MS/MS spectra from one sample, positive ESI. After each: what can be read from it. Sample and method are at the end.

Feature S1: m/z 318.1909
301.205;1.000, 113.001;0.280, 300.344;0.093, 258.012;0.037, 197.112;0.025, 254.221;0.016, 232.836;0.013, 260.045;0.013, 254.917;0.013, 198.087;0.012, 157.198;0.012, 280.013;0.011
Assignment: Best ion formula, uncertain: C15H28NO6+. A better scan would help confirm this. Some main peaks are unassigned, so the spectrum may be mixed. RT 226 s.

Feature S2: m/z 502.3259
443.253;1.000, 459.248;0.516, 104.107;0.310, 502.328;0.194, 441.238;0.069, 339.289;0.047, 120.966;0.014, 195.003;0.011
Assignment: Likely the lipid LPC O-16:1 (C24H50NO6P, [M+Na]+). RT 485 s.
Fragment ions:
  502.328 C24H50NNaO6P+ precursor
  443.253 C21H41NaO6P+
  339.289 C21H39O3+
  104.107 C5H14NO+

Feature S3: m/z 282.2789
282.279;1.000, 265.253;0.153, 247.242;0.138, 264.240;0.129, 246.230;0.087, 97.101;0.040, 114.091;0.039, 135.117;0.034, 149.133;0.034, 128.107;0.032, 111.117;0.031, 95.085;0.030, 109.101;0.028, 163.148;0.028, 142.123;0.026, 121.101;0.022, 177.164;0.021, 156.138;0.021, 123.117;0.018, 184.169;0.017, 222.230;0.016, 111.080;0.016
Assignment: A weak lead: FA 18:1 amide, C18H35NO, [M+H]+. RT 523 s.
Fragment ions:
  282.279 C18H36NO+ precursor
  265.253 C18H33O+
  247.242 C18H31+
  184.169 C11H22NO+
  156.138 C9H18NO+
  149.133 C11H17+
  142.123 C8H16NO+
  135.117 C10H15+
  128.107 C7H14NO+
  123.117 C9H15+
  121.101 C9H13+
  114.091 C6H12NO+
  111.117 C8H15+
  111.080 C7H11O+
  109.101 C8H13+
  97.101 C7H13+
  95.085 C7H11+

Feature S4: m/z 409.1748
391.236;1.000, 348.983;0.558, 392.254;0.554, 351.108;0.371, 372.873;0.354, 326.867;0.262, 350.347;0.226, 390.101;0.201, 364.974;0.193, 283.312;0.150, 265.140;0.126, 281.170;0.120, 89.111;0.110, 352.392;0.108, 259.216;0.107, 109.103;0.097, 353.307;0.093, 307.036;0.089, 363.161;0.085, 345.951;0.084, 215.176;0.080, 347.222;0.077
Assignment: Best ion formula, uncertain: C23H25N2O5+. RT 280 s.

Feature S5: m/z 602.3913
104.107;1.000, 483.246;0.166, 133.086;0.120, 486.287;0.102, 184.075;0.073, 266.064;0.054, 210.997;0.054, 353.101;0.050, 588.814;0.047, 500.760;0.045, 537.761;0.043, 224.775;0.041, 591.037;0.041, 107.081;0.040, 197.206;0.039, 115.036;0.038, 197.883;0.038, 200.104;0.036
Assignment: By mass alone: 133.086 C6H13O3+, 104.107 C5H14NO+. Commonly read as 104.107 (choline), though other structures fit. No confident formula. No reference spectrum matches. RT 401 s.

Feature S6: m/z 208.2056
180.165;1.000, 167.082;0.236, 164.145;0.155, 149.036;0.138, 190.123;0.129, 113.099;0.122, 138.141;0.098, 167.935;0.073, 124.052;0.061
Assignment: Best ion formula, uncertain: C14H26N+. Some main peaks are unassigned, so the spectrum may be mixed. RT 2038 s.

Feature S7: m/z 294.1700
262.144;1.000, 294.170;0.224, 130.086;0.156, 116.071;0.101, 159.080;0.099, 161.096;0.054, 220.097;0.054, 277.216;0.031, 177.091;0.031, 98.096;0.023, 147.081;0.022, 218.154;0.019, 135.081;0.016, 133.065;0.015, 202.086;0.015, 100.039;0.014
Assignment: Losses from the precursor: CH4O to 262.144. Formula candidates: C16H24NO4+ (score 0.74, explains 92%). If C16H24NO4+: fragment formulas: 262.144 C15H20NO3+, 220.097 C12H14NO3+, 161.096 C11H13O+, 159.080 C11H11O+, 130.086 C6H12NO2+, 116.071 C5H10NO2+. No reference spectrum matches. RT 189 s.

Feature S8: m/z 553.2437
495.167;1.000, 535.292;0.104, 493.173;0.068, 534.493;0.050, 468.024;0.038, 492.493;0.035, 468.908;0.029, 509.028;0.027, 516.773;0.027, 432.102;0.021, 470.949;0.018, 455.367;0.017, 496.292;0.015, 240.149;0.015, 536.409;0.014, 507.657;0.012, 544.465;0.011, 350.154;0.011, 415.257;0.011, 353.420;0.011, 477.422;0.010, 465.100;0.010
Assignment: Best ion formula, uncertain: C32H33N4O5+. RT 271 s.
Structure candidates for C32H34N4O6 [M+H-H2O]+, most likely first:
  Naldemedine, CC(C)(NC(=O)C1=C(O)C2Oc3c(O)ccc4c3C23CCN(CC2CC2)C(C4)C3(O)C1)c1nc(-c2ccccc2)no1: 30%
  not listed: 70%
Fragment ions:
  495.167 C28H23N4O5+

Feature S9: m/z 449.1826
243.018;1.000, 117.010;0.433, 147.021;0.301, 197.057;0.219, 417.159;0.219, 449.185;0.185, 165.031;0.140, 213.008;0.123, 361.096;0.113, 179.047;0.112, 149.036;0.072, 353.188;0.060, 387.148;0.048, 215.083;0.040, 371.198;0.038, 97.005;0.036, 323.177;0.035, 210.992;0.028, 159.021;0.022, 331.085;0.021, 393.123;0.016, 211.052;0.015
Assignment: Best ion formula, uncertain: C20H35O7P2+. RT 573 s.
Fragment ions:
  449.185 C20H35O7P2+ precursor
  417.159 C19H31O6P2+
  387.148 C18H29O5P2+
  361.096 C15H23O6P2+
  353.188 C19H30O4P+
  243.018 C6H13O6P2+
  213.008 C5H11O5P2+
  179.047 C6H12O4P+
  165.031 C5H10O4P+
  149.036 C5H10O3P+
  147.021 C5H8O3P+

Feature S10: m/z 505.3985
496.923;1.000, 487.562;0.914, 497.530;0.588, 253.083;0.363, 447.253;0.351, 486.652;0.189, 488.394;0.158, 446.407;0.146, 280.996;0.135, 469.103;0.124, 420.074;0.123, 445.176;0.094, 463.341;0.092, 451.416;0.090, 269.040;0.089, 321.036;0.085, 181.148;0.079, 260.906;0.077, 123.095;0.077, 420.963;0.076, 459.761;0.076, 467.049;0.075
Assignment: Best ion formula, uncertain: C30H53N2O4+. A better scan would help confirm this. RT 1533 s.

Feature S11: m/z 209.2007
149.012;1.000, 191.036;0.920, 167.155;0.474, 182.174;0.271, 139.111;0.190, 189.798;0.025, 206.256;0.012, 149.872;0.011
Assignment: The ion is C13H25N2+. A better scan would help confirm this. Some main peaks are unassigned, so the spectrum may be mixed. RT 1586 s.

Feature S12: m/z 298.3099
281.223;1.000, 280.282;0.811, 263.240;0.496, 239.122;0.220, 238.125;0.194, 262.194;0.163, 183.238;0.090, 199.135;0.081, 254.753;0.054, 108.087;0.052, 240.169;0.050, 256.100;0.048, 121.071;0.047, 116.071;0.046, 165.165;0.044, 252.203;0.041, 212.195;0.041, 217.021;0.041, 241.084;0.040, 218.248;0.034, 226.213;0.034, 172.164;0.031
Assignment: Best ion formula, uncertain: C19H40NO+. Some main peaks are unassigned, so the spectrum may be mixed. RT 715 s.

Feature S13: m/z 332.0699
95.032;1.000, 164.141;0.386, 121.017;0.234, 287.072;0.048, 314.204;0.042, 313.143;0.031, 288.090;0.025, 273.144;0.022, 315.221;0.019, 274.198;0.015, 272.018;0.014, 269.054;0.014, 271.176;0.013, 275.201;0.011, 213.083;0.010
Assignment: The ion is C15H14N3O4S+. A better scan would help confirm this. Some main peaks are unassigned, so the spectrum may be mixed. RT 147 s.

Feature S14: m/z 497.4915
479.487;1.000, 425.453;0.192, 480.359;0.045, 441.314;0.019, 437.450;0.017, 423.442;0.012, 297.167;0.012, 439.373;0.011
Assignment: Best ion formula, uncertain: C32H65O3+. RT 1449 s.

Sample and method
Sample origin: Homo sapiens
Preparation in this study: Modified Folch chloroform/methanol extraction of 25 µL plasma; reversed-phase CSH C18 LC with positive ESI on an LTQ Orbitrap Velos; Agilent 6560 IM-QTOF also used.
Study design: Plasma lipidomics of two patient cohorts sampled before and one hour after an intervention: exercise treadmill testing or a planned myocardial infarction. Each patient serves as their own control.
Extract: modified Folch chloroform/methanol
Method: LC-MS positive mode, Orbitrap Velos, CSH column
Material: plasma
Data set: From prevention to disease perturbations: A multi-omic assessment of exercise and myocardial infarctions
